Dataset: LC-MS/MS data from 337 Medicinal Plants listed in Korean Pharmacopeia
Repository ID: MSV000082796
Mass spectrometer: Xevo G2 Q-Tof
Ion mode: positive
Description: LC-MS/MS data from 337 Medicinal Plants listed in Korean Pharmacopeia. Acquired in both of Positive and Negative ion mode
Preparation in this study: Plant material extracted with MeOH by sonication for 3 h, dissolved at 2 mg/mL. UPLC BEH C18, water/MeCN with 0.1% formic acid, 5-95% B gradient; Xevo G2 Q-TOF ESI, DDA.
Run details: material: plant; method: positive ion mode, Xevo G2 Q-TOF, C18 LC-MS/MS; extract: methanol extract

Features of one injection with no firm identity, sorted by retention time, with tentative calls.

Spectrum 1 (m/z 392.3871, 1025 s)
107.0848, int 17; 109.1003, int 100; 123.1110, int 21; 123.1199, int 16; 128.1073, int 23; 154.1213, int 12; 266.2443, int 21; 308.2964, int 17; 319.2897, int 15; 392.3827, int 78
Formula candidates: C26H50NO+ (43% of fragment height). Top candidate: [M+H]+ of C26H49NO. Under C26H50NO+: peaks explained: 266.2443 C17H32NO+, 154.1213 C9H16NO+, 128.1073 C7H14NO+, 109.1003 C8H13+, 107.0848 C8H11+. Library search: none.

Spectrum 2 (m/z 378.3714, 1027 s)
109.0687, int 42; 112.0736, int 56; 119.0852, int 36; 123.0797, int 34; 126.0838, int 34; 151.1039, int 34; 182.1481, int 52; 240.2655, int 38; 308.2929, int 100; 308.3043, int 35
Small ions: 119.0852 C9H11+. No formula scored well. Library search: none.

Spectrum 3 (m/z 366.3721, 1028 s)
128.1086, int 5; 310.3100, int 91 C20H40NO+ (loss of C4H8); 311.3131, int 22; 366.3708, int 100 precursor
Tentatively the lipid FA 22:1 amide of ethylamine (C24H47NO, [M+H]+).

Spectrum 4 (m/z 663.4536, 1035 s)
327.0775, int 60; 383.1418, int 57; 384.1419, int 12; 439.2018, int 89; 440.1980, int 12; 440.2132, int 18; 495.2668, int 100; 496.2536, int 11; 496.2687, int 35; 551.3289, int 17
No formula scored well. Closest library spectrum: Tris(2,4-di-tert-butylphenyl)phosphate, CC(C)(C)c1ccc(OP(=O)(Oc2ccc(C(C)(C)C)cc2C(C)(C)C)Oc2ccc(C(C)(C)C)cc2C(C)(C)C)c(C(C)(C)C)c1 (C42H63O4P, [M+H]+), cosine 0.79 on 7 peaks; too weak to name it.

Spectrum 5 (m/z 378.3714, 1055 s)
112.0744, int 100 C6H10NO+; 113.0761, int 9; 140.1055, int 13 C8H14NO+; 154.1217, int 17 C9H16NO+; 168.1410, int 10; 182.1531, int 6 C11H20NO+; 280.2571, int 5; 378.3728, int 87 precursor
Tentatively the lipid FA 20:1 amide of piperidine (C25H47NO, [M+H]+).

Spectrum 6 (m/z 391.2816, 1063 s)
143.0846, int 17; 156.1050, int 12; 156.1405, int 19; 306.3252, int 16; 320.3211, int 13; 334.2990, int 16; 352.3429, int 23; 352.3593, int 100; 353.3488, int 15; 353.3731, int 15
Small ions: 143.0846 C11H11+. No formula scored well. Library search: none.

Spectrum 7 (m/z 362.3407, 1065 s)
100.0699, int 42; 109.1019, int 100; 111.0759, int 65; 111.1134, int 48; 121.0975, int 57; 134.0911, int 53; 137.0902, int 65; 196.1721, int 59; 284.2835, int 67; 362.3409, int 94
Composition C24H44NO+; not identified further. Some main peaks are unassigned, so the spectrum may be mixed.

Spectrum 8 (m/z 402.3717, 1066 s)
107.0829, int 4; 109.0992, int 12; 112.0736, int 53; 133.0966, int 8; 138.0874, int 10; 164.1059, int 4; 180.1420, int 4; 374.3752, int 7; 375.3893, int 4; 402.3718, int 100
Neutral losses: CO to 374.3752. No formula scored well. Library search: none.

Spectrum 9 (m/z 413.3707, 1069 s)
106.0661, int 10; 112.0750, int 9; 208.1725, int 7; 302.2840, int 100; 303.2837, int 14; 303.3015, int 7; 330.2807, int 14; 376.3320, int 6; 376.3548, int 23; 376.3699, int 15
Formula candidates: C24H49N2O3+ (43% of fragment height). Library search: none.

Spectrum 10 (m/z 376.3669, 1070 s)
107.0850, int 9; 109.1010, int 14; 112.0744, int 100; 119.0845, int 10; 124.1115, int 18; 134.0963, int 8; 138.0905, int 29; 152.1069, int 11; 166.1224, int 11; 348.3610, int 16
Small ions: 152.1069 C9H14NO+, 134.0963 C9H12N+, 124.1115 C8H14N+, 119.0845 C9H11+, 109.1010 C8H13+, 107.0850 C8H11+. No formula scored well. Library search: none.

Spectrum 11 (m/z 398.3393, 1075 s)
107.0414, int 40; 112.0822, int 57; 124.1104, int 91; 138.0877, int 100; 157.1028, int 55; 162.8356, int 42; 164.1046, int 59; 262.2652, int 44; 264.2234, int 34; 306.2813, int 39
Composition C25H45NNaO+; not identified further. This ion alone may not settle the call.

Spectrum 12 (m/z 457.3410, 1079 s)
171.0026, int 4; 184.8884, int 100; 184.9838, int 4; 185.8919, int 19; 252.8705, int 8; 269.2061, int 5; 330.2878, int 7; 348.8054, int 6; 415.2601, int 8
Tentative composition C24H51NaO4P+. Some main peaks are unassigned, so the spectrum may be mixed.
